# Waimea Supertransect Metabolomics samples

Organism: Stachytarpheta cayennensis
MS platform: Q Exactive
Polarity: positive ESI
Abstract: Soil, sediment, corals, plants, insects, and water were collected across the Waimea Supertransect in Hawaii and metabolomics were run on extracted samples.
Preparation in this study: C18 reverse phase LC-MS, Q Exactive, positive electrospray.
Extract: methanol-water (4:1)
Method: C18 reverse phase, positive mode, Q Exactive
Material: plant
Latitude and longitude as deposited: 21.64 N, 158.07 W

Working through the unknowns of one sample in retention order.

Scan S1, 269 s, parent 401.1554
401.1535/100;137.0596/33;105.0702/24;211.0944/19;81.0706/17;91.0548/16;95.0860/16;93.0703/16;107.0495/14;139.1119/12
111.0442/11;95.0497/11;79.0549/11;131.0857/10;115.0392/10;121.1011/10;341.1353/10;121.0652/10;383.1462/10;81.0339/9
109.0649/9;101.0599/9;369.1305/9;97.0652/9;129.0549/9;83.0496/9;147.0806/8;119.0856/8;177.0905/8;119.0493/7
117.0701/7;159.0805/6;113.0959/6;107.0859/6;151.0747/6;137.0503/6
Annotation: Precursor loses H2O to 383.1462, CH4O to 369.1305, C2H4O2 to 341.1353. Small ions: 131.0857 C10H11+, 121.1011 C9H13+, 121.0652 C8H9O+, 119.0856 C9H11+, 117.0701 C9H9+, 115.0392 C5H7O3+, 107.0859 C8H11+, 107.0495 C7H7O+, 105.0702 C8H9+, 97.0652 C6H9O+, 95.0860 C7H11+, 95.0497 C6H7O+, 93.0703 C7H9+, 91.0548 C7H7+, 83.0496 C5H7O+, 81.0706 C6H9+, 81.0339 C5H5O+, 79.0549 C6H7+. Possible markers: 91.0548 (benzyl or tropylium). Tentative formulas, best first: C18H29N2O4S2+ 0.10.

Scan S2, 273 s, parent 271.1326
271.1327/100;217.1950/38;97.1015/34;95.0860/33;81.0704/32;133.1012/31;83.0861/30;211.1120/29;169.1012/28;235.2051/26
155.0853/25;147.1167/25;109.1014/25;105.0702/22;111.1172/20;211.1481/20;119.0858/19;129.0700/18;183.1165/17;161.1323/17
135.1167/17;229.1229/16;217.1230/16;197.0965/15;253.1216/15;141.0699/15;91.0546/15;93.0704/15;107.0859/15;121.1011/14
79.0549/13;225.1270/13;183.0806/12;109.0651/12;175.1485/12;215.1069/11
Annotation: The ion is C17H19O3+.
Peak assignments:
- 79.0549 = C6H7+
- 81.0704 = C6H9+
- 83.0861 = C6H11+
- 91.0546 = C7H7+
- 93.0704 = C7H9+
- 95.0860 = C7H11+
- 97.1015 = C7H13+
- 105.0702 = C8H9+
- 107.0859 = C8H11+
- 109.0651 = C7H9O+
- 109.1014 = C8H13+
- 119.0858 = C9H11+
- 121.1011 = C9H13+
- 129.0700 = C10H9+
- 133.1012 = C10H13+
- 135.1167 = C10H15+
- 141.0699 = C11H9+
- 147.1167 = C11H15+
- 155.0853 = C12H11+
- 169.1012 = C13H13+
- 183.0806 = C13H11O+ loss of C4H8O2
- 183.1165 = C14H15+ loss of C3H4O3
- 197.0965 = C14H13O+ loss of C3H6O2
- 211.1120 = C15H15O+ loss of C2H4O2
- 215.1069 = C14H15O2+ loss of C3H4O
- 217.1230 = C14H17O2+ loss of C3H2O
- 225.1270 = C16H17O+ loss of CH2O2
- 229.1229 = C15H17O2+ loss of C2H2O
- 253.1216 = C17H17O2+ loss of H2O
- 271.1327 = C17H19O3+ (precursor)

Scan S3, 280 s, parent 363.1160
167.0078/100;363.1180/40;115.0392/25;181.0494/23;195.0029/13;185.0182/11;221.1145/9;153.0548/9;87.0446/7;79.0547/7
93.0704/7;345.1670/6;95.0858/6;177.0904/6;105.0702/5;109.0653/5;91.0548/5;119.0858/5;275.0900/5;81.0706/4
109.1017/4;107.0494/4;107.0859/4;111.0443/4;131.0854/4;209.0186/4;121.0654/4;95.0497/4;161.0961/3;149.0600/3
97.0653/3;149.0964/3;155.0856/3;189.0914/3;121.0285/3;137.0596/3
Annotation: Small ions: 115.0392 C5H7O3+, 105.0702 C8H9+, 95.0858 C7H11+, 93.0704 C7H9+, 87.0446 C4H7O2+, 79.0547 C6H7+.

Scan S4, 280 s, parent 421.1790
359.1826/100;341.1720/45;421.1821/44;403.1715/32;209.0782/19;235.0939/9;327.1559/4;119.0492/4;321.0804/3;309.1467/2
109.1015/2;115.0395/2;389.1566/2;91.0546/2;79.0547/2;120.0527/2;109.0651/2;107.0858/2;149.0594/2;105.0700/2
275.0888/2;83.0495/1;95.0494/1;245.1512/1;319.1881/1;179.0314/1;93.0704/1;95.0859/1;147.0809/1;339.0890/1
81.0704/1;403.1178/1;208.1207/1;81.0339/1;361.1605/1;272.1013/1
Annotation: Tentative formulas, best first: C17H29N2O10+ 0.50.

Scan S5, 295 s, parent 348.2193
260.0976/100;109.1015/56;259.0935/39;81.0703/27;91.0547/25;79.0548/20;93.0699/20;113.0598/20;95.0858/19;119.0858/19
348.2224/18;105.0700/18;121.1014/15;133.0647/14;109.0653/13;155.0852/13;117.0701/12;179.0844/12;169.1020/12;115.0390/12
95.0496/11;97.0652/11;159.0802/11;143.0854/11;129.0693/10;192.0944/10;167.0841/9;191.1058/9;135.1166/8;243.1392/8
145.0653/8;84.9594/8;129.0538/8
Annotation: Small ions: 169.1020 C13H13+, 155.0852 C12H11+, 143.0854 C11H11+, 135.1166 C10H15+, 129.0693 C10H9+, 121.1014 C9H13+, 119.0858 C9H11+, 117.0701 C9H9+, 115.0390 C5H7O3+, 109.1015 C8H13+, 109.0653 C7H9O+, 105.0700 C8H9+, 97.0652 C6H9O+, 95.0858 C7H11+, 95.0496 C6H7O+, 93.0699 C7H9+, 91.0547 C7H7+, 81.0703 C6H9+, 79.0548 C6H7+. Possible markers: 91.0547 (benzyl or tropylium).

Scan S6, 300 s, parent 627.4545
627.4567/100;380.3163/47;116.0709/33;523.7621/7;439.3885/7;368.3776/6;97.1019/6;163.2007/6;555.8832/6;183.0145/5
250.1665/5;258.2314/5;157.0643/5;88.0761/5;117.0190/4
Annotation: Small ions: 117.0190 C4H5O4+, 116.0709 C5H10NO2+, 97.1019 C7H13+, 88.0761 C4H10NO+.

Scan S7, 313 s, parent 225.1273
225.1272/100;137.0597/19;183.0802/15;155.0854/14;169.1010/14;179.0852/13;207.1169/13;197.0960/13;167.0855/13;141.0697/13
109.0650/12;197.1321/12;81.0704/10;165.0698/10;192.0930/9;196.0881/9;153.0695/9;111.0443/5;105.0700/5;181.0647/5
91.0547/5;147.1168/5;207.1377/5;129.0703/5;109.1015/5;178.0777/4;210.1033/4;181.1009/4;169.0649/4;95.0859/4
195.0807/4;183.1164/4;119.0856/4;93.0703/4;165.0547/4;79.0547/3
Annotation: The ion is C16H17O+.
Peak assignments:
- 79.0547 = C6H7+
- 81.0704 = C6H9+
- 91.0547 = C7H7+
- 93.0703 = C7H9+
- 95.0859 = C7H11+
- 105.0700 = C8H9+
- 109.0650 = C7H9O+
- 109.1015 = C8H13+
- 119.0856 = C9H11+
- 129.0703 = C10H9+ loss of C6H8O
- 141.0697 = C11H9+ loss of C5H8O
- 153.0695 = C12H9+ loss of C4H8O
- 155.0854 = C12H11+ loss of C4H6O
- 165.0698 = C13H9+ loss of C3H8O
- 167.0855 = C13H11+ loss of C3H6O
- 169.0649 = C12H9O+ loss of C4H8
- 169.1010 = C13H13+ loss of C3H4O
- 178.0777 = C14H10+•
- 179.0852 = C14H11+ loss of C2H6O
- 181.0647 = C13H9O+ loss of C3H8
- 181.1009 = C14H13+ loss of C2H4O
- 183.0802 = C13H11O+ loss of C3H6
- 183.1164 = C14H15+ loss of C2H2O
- 192.0930 = C15H12+•
- 195.0807 = C14H11O+ loss of C2H6
- 196.0881 = C14H12O+•
- 197.0960 = C14H13O+ loss of C2H4
- 197.1321 = C15H17+ loss of CO
- 207.1169 = C16H15+ loss of H2O
- 210.1033 = C15H14O+•
- 225.1272 = C16H17O+ (precursor)

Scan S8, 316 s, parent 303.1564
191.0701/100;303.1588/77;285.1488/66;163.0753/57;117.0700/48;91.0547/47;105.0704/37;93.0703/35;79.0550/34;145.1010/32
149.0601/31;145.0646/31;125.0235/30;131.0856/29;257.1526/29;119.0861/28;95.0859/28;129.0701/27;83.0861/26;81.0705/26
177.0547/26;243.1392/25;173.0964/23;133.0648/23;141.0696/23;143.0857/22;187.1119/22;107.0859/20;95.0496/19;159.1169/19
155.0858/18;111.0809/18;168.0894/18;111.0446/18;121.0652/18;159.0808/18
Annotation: Ion formula probably C16H24NaO4+.
Peak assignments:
- 79.0550 = C6H7+
- 81.0705 = C6H9+
- 83.0861 = C6H11+
- 91.0547 = C7H7+
- 93.0703 = C7H9+
- 95.0496 = C6H7O+
- 95.0859 = C7H11+
- 105.0704 = C8H9+
- 107.0859 = C8H11+
- 111.0446 = C6H7O2+
- 111.0809 = C7H11O+
- 117.0700 = C9H9+
- 119.0861 = C9H11+
- 121.0652 = C8H9O+
- 125.0235 = C6H5O3+
- 129.0701 = C10H9+
- 131.0856 = C10H11+
- 133.0648 = C9H9O+
- 141.0696 = C11H9+
- 143.0857 = C11H11+
- 145.0646 = C10H9O+
- 145.1010 = C11H13+
- 149.0601 = C9H9O2+
- 155.0858 = C12H11+
- 159.0808 = C11H11O+
- 159.1169 = C12H15+
- 163.0753 = C10H11O2+
- 173.0964 = C12H13O+
- 177.0547 = C10H9O3+
- 187.1119 = C13H15O+
- 191.0701 = C11H11O3+
- 243.1392 = C16H19O2+ loss of H5NaO2
- 257.1526 = C15H22NaO2+ loss of CH2O2
- 303.1588 = C16H24NaO4+ (precursor)
